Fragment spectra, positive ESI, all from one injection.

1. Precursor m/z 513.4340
# above 50% of base peak
86.0962 [C5H12N+] 212.2004 [C13H26NO+] 272.2453
# 15-50%
185.1773 255.2433 [C15H31N2O+]
# below 15%
73.0518 86.0598 [C4H8NO+] 87.0995 100.0754 [C5H10NO+] 127.1114 [C8H15O+] 128.1073 142.1225 [C8H16NO+] 213.2041 229.1912 256.2456 273.2491
Call: Ion formula probably C28H57N4O4+. Estimated probability 0.54. Observed at 677 s.

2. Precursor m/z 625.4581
# above 50% of base peak
324.2253
# 15-50%
207.1592 251.1728 [C12H24N2NaO2+] 325.2285
# below 15%
95.0340 [C2H7O4+] 108.0417 [C4H7NNaO+] 110.0575 122.0574 178.1200 208.1628 239.1489 252.1761 294.2272
Call: Ion formula probably C30H62N6NaO6+. Estimated probability 0.80. Observed at 680 s.

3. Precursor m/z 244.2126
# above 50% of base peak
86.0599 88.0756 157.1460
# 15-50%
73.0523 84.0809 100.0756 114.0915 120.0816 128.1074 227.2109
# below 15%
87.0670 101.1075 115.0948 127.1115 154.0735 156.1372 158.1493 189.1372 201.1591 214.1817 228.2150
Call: Low-mass fragments fit 101.1075 C5H13N2+. Observed at 680 s.

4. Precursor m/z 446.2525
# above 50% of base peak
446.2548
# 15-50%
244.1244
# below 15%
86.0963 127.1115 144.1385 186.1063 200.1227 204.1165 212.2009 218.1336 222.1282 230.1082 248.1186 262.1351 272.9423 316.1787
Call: Low-mass fragments fit 144.1385 C8H18NO+, 86.0963 C5H12N+. Often a marker: 86.0963 (leucine or isoleucine immonium); isomers are possible. Observed at 680 s.

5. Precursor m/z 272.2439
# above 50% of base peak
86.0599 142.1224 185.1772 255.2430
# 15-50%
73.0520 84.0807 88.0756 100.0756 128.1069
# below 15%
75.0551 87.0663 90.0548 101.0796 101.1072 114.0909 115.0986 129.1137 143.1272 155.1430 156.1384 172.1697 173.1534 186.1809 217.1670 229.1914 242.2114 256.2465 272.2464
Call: Low-mass fragments fit 101.1072 C5H13N2+. Observed at 681 s.

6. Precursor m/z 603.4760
# above 50% of base peak
272.2457
# 15-50%
185.1772 255.2429 [C15H31N2O+] 273.2489
# below 15%
73.0520 86.0599 [C4H8NO+] 100.0756 142.1225 [C8H16NO+] 186.1808 229.1917 302.2440 [C15H32N3O3+]
Call: Ion formula probably C30H63N6O6+. Estimated probability 0.82. Observed at 681 s.
Ranked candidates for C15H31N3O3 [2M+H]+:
  CCCCCCCCCC(=O)NCC(C(C)C)[N+]([O-])=NO (in silico), p=21%
  other, p=79%

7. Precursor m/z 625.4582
# above 50% of base peak
324.2254
# 15-50%
207.1590 251.1728 [C12H24N2NaO2+] 325.2286
# below 15%
95.0341 108.0416 [C4H7NNaO+] 122.0575 178.1202 239.1490 252.1765 294.2277
Call: Ion formula probably C30H62N6NaO6+. Estimated probability 0.80. Observed at 681 s.

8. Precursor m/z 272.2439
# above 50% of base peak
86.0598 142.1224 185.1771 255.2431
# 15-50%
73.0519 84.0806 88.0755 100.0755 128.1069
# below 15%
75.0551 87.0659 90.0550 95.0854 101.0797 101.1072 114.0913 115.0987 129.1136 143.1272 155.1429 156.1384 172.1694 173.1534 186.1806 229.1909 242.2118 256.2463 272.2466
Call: Low-mass fragments fit 101.1072 C5H13N2+. Observed at 682 s.

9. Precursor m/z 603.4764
# above 50% of base peak
272.2455
# 15-50%
185.1772 255.2434 [C15H31N2O+] 273.2489
# below 15%
73.0518 86.0599 [C4H8NO+] 100.0756 [C5H10NO+] 142.1226 [C8H16NO+] 186.1807 229.1909 302.2439 [C15H32N3O3+]
Call: Ion formula probably C30H63N6O6+. Estimated probability 0.82. Observed at 683 s.
Ranked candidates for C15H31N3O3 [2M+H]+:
  CCCCCCCCCC(=O)NCC(C(C)C)[N+]([O-])=NO (in silico), p=21%
  other, p=79%

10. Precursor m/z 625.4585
# above 50% of base peak
324.2254
# 15-50%
207.1592 239.1492 251.1728 [C12H24N2NaO2+] 325.2286
# below 15%
95.0340 [C2H7O4+] 108.0417 [C4H7NNaO+] 110.0574 122.0574 [C5H9NNaO+] 178.1198 252.1758 294.2279
Call: Ion formula probably C30H62N6NaO6+. Estimated probability 0.80. Observed at 683 s.

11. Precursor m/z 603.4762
# above 50% of base peak
272.2457
# 15-50%
185.1771 255.2430 [C15H31N2O+] 273.2491
# below 15%
73.0519 86.0599 [C4H8NO+] 100.0754 142.1223 [C8H16NO+] 186.1807 229.1914 302.2442 [C15H32N3O3+]
Call: Ion formula probably C30H63N6O6+. Estimated probability 0.82. Observed at 684 s.
Ranked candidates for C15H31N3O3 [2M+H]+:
  CCCCCCCCCC(=O)NCC(C(C)C)[N+]([O-])=NO (in silico), p=21%
  other, p=79%

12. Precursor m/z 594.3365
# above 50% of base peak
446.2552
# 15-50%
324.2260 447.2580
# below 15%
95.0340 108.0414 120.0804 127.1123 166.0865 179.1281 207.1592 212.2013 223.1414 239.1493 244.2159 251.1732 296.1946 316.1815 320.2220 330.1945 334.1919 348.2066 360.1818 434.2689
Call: Low-mass fragments fit 120.0804 C8H10N+. Tentative formulas, best first: C33H49NNaO7+ 0.08. Observed at 685 s.

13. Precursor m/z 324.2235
# above 50% of base peak
207.1592 239.1491 251.1727 [C12H24N2NaO2+ loss of C3H7NO] 324.2261 [C15H31N3NaO3+ precursor]
# 15-50%
95.0341 108.0421 [C4H7NNaO+] 122.0578 [C5H9NNaO+] 294.2281
# below 15%
109.0488 110.0575 [C4H9NNaO+] 123.0633 127.0250 136.0728 [C6H11NNaO+] 150.0889 [C7H13NNaO+] 164.1048 [C8H15NNaO+] 178.1213 208.1620 222.1464 [C11H21NNaO2+] 240.1525 252.1774 262.2143 295.2313
Call: Likely formula C15H31N3O3 ([M+Na]+, ion C15H31N3NaO3+). Another ion of the same compound would help confirm this. Estimated probability 0.82. Observed at 685 s.

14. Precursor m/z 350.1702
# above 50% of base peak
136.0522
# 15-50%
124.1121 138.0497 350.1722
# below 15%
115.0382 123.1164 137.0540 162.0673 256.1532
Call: Low-mass fragments fit 124.1121 C8H14N+, 123.1164 C9H15+, 115.0382 C5H7O3+. Observed at 686 s.

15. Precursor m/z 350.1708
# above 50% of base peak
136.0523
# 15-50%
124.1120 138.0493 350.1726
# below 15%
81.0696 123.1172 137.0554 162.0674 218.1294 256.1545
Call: Low-mass fragments fit 124.1120 C8H14N+, 123.1172 C9H15+. Tentative formulas, best first: C14H28N3O5S+ 0.10. Observed at 687 s.

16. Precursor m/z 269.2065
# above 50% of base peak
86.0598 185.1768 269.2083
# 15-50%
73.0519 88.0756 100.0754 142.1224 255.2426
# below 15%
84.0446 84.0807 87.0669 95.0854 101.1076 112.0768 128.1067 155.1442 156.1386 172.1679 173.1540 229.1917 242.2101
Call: Low-mass fragments fit 101.1076 C5H13N2+, 84.0807 C5H10N+. Often a marker: 84.0807 (lysine or pipecolate immonium); isomers are possible. Tentative formulas, best first: C12H25N6O+ 0.10. Observed at 688 s.

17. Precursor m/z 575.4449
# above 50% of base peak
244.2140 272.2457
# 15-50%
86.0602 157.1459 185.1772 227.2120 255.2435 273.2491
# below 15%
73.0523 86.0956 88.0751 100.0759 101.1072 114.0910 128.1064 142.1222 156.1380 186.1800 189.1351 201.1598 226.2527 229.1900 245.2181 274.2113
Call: Low-mass fragments fit 100.0759 C5H10NO+, 88.0751 C4H10NO+, 86.0602 C4H8NO+. Observed at 689 s.

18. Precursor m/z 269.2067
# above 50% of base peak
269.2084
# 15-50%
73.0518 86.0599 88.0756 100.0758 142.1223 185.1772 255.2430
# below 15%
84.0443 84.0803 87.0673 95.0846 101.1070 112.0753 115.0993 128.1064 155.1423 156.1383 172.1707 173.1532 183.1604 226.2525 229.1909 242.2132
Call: Not annotated. Observed at 689 s.

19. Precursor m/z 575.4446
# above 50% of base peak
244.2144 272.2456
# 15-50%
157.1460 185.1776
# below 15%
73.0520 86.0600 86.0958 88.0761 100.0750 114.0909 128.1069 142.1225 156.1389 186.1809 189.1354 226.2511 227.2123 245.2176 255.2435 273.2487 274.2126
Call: Low-mass fragments fit 86.0958 C5H12N+, 86.0600 C4H8NO+. Observed at 690 s.

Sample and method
Organism: Burkholderia
Mass spectrometer: impact
Medium: LB
Time: 48 h
Strain: Burkholderia cenocepacia J2315 hmgA variant
Genotype: hmgA variant
Extract: ethyl acetate
Project: Burkholderia trimethoprim LB
Accession: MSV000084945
